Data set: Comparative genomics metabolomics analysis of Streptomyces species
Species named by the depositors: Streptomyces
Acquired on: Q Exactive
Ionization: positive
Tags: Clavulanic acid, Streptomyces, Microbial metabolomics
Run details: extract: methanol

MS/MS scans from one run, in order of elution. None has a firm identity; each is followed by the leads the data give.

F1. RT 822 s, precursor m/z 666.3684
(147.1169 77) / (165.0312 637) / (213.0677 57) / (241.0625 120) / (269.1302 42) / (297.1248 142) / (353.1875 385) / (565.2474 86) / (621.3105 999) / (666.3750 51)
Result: Neutral losses: C2H7N to 621.3105. Fragments with one fitting formula: 147.1169 C11H15+. Formula candidates: C35H58NO7P2+ (97% of fragment height).

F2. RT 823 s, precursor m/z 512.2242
(81.0707 19) C6H9+ / (95.0860 44) C7H11+ / (97.0655 21) C6H9O+ / (105.0707 17) C8H9+ / (109.1019 23) C8H13+ / (123.0809 22) C8H11O+ / (150.0896 25) C7H13NNaO+ / (202.1078 17) C9H16NO4+ / (214.0844 23) C11H13NNaO2+ / (224.0887 39) / (256.2632 43) / (283.2630 41) / (285.1460 176) C16H22NaO3+ / (311.1273 16) / (357.1182 96) C17H20NNaO6+• / (358.1265 61) C17H21NNaO6+ / (480.1989 141) C25H31NNaO7+ / (512.2258 999) C26H35NNaO8+ precursor
Result: Ion C26H35NNaO8+, likely [M+Na]+ of C26H35NO8; structure open.

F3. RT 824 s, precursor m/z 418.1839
(109.1017 43) C8H13+ / (139.0366 48) C5H8NaO3+ / (192.0268 193) C7H7NNaO4+ / (270.1100 999) C14H17NNaO3+ / (418.1847 428) C20H29NNaO7+ precursor
Result: Ion C20H29NNaO7+, likely [M+Na]+ of C20H29NO7; structure open.

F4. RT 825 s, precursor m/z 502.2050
(81.0705 16) C6H9+ / (83.0862 17) C6H11+ / (95.0862 24) C7H11+ / (105.0707 15) C8H9+ / (109.1018 16) C8H13+ / (178.0840 75) C8H13NNaO2+ / (187.0728 31) C10H12NaO2+ / (222.0738 32) C9H13NNaO4+ / (224.0893 350) C9H15NNaO4+ / (243.0634 36) C12H12NaO4+ / (273.1113 18) C14H18NaO4+ / (275.1254 55) C14H20NaO4+ / (301.1058 21) C15H18NaO5+ / (461.3055 14) / (502.2047 999) C24H33NNaO9+ precursor
Result: Ion C24H33NNaO9+, likely [M+Na]+ of C24H33NO9; structure open. This ion alone may not settle the call.

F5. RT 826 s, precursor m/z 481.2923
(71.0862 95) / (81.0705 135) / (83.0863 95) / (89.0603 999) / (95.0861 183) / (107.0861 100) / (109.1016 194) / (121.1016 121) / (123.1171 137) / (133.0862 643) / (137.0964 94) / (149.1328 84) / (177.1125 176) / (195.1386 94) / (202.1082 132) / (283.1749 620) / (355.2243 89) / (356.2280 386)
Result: Fragments with one fitting formula: 149.1328 C11H17+, 137.0964 C9H13O+, 133.0862 C6H13O3+, 123.1171 C9H15+, 121.1016 C9H13+, 109.1016 C8H13+, 107.0861 C8H11+, 95.0861 C7H11+, 89.0603 C4H9O2+, 83.0863 C6H11+, 81.0705 C6H9+, 71.0862 C5H11+. Commonly read as 133.0862 (polyethylene glycol unit), 89.0603 (polyethylene glycol unit), though other structures fit.

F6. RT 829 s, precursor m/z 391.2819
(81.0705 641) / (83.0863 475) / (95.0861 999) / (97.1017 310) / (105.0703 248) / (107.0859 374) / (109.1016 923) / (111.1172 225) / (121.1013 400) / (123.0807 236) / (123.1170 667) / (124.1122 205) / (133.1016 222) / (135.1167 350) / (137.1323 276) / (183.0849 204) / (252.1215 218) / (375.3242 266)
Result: Fragments with one fitting formula: 137.1323 C10H17+, 135.1167 C10H15+, 133.1016 C10H13+, 124.1122 C8H14N+, 123.1170 C9H15+, 123.0807 C8H11O+, 121.1013 C9H13+, 111.1172 C8H15+, 109.1016 C8H13+, 107.0859 C8H11+, 105.0703 C8H9+, 97.1017 C7H13+, 95.0861 C7H11+, 83.0863 C6H11+, 81.0705 C6H9+.

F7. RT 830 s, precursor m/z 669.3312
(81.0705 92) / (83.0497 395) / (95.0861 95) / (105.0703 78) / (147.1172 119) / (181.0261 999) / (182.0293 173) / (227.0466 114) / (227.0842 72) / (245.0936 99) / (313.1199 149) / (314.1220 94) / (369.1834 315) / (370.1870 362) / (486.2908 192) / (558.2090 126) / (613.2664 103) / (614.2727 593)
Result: Fragments with one fitting formula: 147.1172 C11H15+, 105.0703 C8H9+, 95.0861 C7H11+, 83.0497 C5H7O+, 81.0705 C6H9+.

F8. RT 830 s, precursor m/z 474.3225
(81.0706 62) C6H9+ / (83.0863 79) C6H11+ / (88.0400 68) / (95.0861 153) C7H11+ / (109.1016 118) C8H13+ / (123.0805 153) C8H11O+ / (137.0960 54) C9H13O+ / (137.1326 56) C10H17+ / (141.0911 224) C8H13O2+ / (151.1484 114) C11H19+ / (168.1021 268) C9H14NO2+ / (179.1434 72) C12H19O+ / (196.1460 60) / (197.1537 999) C12H21O2+ / (202.1077 92) C9H16NO4+ / (203.1104 60) / (261.1486 480) C16H21O3+ / (373.2390 71) C23H33O4+
Result: Ion formula probably C28H44NO5+.

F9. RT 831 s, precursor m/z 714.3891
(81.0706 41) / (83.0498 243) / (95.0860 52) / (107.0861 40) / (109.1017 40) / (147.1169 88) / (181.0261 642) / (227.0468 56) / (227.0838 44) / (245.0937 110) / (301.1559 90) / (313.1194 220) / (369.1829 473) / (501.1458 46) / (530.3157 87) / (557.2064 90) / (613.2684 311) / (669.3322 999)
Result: Neutral losses: C2H7N to 669.3322. Fragments with one fitting formula: 147.1169 C11H15+, 95.0860 C7H11+, 83.0498 C5H7O+.

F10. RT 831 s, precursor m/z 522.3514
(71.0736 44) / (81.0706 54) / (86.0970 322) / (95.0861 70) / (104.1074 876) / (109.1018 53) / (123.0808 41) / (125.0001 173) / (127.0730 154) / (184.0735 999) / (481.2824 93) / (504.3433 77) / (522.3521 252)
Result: Fragments with one fitting formula: 109.1018 C8H13+, 104.1074 C5H14NO+, 95.0861 C7H11+, 86.0970 C5H12N+, 81.0706 C6H9+. Commonly read as 104.1074 (choline), though other structures fit. Formula candidates: C26H49N3NaO6+ (93% of fragment height).

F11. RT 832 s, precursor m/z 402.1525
(138.0187 16) C6H4NO3+ / (150.0889 24) C7H13NNaO+ / (173.0574 39) C9H10NaO2+ / (178.0836 35) C8H13NNaO2+ / (215.0681 25) C11H12NaO3+ / (219.0629 43) C10H12NaO4+ / (222.0736 33) C9H13NNaO4+ / (224.0894 96) C9H15NNaO4+ / (256.0943 52) C13H15NNaO3+ / (262.1049 204) C12H17NNaO4+ / (278.0996 22) C12H17NNaO5+ / (306.0946 69) C13H17NNaO6+ / (324.1052 201) C13H19NNaO7+ / (340.1882 273) / (356.1833 35) / (366.1685 23) / (384.1783 83) / (402.1514 999) C19H25NNaO7+ precursor
Result: Ion C19H25NNaO7+, likely [M+Na]+ of C19H25NO7; structure open. This ion alone may not settle the call.

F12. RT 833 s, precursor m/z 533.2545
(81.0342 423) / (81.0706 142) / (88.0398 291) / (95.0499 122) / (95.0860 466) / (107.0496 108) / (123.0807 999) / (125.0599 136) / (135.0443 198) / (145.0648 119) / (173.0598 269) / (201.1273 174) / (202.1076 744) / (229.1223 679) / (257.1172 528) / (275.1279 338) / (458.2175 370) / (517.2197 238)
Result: Fragments with one fitting formula: 125.0599 C7H9O2+, 123.0807 C8H11O+, 107.0496 C7H7O+, 95.0860 C7H11+, 95.0499 C6H7O+, 88.0398 C3H6NO2+, 81.0706 C6H9+, 81.0342 C5H5O+. Formula candidates: C20H41N2O14+ (90% of fragment height).

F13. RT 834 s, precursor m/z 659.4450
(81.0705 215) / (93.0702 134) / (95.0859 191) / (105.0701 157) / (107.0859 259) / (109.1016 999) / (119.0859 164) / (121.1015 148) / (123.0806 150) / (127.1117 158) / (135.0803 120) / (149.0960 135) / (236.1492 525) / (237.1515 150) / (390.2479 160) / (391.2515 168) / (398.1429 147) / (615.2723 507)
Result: Fragments with one fitting formula: 123.0806 C8H11O+, 121.1015 C9H13+, 119.0859 C9H11+, 109.1016 C8H13+, 107.0859 C8H11+, 105.0701 C8H9+, 95.0859 C7H11+, 93.0702 C7H9+, 81.0705 C6H9+.

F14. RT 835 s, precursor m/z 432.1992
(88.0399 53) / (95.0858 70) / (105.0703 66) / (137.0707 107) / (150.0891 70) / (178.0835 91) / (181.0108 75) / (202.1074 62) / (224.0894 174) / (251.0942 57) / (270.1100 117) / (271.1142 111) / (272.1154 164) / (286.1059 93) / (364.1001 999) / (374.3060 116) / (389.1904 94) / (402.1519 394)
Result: Fragments with one fitting formula: 105.0703 C8H9+, 95.0858 C7H11+, 88.0399 C3H6NO2+.

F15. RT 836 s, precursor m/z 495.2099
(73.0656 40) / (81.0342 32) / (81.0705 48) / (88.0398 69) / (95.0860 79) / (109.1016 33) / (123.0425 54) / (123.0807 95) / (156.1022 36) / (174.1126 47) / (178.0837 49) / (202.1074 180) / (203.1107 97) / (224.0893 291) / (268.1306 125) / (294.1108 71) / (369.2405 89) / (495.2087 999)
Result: Fragments with one fitting formula: 156.1022 C8H14NO2+, 123.0807 C8H11O+, 109.1016 C8H13+, 95.0860 C7H11+, 88.0398 C3H6NO2+, 81.0705 C6H9+, 81.0342 C5H5O+, 73.0656 C4H9O+.

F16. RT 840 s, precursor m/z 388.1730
(105.0703 12) C8H9+ / (150.0891 11) C7H13NNaO+ / (165.0522 13) C7H10NaO3+ / (178.0840 19) C8H13NNaO2+ / (180.0996 25) C8H15NNaO2+ / (196.0945 23) C8H15NNaO3+ / (205.0837 87) C10H14NaO3+ / (224.0894 61) C9H15NNaO4+ / (248.0894 85) C11H15NNaO4+ / (256.0944 16) C13H15NNaO3+ / (264.0842 12) C11H15NNaO5+ / (292.0797 18) C12H15NNaO6+ / (310.0898 117) / (326.1727 115) C18H25NNaO3+ / (342.1678 17) C18H25NNaO4+ / (360.1779 12) C18H27NNaO5+ / (370.1628 22) C19H25NNaO5+ / (388.1731 999) C19H27NNaO6+ precursor
Result: Ion C19H27NNaO6+, likely [M+Na]+ of C19H27NO6; structure open.
Chance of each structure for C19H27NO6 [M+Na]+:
Harzianic acid, CCCC=CC=CC(O)=C1C(=O)C(CC(O)(C(=O)O)C(C)C)N(C)C1=O 44%
CCCC=CC=CC(O)=C1C(=O)NC(CC(O)(C(=O)O)C(C)CC)C1=O (in silico) 3%
something else 53%

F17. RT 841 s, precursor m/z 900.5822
(81.0706 124) C6H9+ / (93.0705 58) C7H9+ / (95.0860 116) C7H11+ / (107.0858 73) C8H11+ / (109.1012 66) C8H13+ / (111.0444 285) C6H7O2+ / (121.1013 66) C9H13+ / (133.1016 72) C10H13+ / (137.1324 65) C10H17+ / (147.1170 72) C11H15+ / (149.1328 56) C11H17+ / (167.1062 90) C10H15O2+ / (203.1793 111) C15H23+ / (231.1742 159) C16H23O+ / (249.1850 358) C16H25O2+ / (277.1798 396) C17H25O3+ / (295.1903 999) C17H27O4+ / (900.5866 108) C51H82NO12+ precursor
Result: Ion formula probably C51H82NO12+.

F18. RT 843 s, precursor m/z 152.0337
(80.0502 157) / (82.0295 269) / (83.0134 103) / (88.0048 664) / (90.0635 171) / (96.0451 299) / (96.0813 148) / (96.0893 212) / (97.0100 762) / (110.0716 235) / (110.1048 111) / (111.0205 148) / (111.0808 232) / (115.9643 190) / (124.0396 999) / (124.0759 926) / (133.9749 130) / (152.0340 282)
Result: Ion formula probably C7H6NO3+. This spectrum alone may not be enough to confirm it.

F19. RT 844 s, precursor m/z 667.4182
(83.0499 40) C5H7O+ / (94.0394 581) / (95.0863 77) C7H11+ / (107.0470 483) C5H8NaO+ / (123.0423 77) C5H8NaO2+ / (177.0894 63) C9H14NaO2+ / (178.0963 115) / (263.1264 48) C13H20NaO4+ / (264.1331 999) / (502.2867 91) / (503.2885 142) / (569.5857 319) / (587.3434 60)
Result: Ion formula probably C38H60NaO8+. This scan alone may not settle the call.

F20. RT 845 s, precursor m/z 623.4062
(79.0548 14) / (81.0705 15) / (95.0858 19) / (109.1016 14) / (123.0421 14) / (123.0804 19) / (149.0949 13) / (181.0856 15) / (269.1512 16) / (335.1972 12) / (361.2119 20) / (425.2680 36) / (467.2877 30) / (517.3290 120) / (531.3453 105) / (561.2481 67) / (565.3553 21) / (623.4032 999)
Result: Fragments with one fitting formula: 109.1016 C8H13+, 95.0858 C7H11+, 81.0705 C6H9+, 79.0548 C6H7+.

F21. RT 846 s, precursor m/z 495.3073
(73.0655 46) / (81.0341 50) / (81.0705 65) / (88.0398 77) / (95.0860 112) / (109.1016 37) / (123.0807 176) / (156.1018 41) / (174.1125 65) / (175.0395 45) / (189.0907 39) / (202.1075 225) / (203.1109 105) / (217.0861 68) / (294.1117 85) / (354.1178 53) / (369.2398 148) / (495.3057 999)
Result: Fragments with one fitting formula: 123.0807 C8H11O+, 109.1016 C8H13+, 95.0860 C7H11+, 88.0398 C3H6NO2+, 81.0705 C6H9+, 81.0341 C5H5O+, 73.0655 C4H9O+.

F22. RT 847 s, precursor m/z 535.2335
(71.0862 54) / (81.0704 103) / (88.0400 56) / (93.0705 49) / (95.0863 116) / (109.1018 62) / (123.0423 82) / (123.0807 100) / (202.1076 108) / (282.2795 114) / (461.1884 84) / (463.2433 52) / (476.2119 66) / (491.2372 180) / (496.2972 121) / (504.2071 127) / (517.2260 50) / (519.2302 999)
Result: Fragments with one fitting formula: 123.0807 C8H11O+, 109.1018 C8H13+, 95.0863 C7H11+, 88.0400 C3H6NO2+, 81.0704 C6H9+, 71.0862 C5H11+.

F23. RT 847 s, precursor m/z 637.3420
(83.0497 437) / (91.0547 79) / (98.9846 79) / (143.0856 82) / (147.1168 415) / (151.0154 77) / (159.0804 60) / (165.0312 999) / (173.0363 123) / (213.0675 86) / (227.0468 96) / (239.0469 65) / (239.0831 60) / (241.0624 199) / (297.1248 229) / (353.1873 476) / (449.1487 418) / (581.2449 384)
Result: Fragments with one fitting formula: 147.1168 C11H15+, 143.0856 C11H11+, 91.0547 C7H7+, 83.0497 C5H7O+.

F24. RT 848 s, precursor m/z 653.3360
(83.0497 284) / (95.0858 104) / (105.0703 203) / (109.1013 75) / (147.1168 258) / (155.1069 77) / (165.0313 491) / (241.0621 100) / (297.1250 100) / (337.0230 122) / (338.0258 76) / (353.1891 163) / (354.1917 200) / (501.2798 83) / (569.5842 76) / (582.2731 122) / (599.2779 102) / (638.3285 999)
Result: Fragments with one fitting formula: 155.1069 C9H15O2+, 147.1168 C11H15+, 109.1013 C8H13+, 105.0703 C8H9+, 95.0858 C7H11+, 83.0497 C5H7O+.

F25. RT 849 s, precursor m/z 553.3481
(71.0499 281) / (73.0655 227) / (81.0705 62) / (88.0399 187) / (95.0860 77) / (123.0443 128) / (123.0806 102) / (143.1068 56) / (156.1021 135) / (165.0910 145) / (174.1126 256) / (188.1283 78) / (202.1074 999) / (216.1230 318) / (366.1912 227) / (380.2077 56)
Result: Formula candidates: C29H49N2O8+ (95% of fragment height). If C29H49N2O8+: peaks explained: 380.2077 C20H30NO6+, 366.1912 C19H28NO6+, 216.1230 C10H18NO4+, 202.1074 C9H16NO4+, 188.1283 C9H18NO3+, 174.1126 C8H16NO3+, 165.0910 C10H13O2+, 156.1021 C8H14NO2+, 143.1068 C8H15O2+, 123.0806 C8H11O+, 123.0443 C7H7O2+, 95.0860 C7H11+, 88.0399 C3H6NO2+, 81.0705 C6H9+, 73.0655 C4H9O+, 71.0499 C4H7O+.
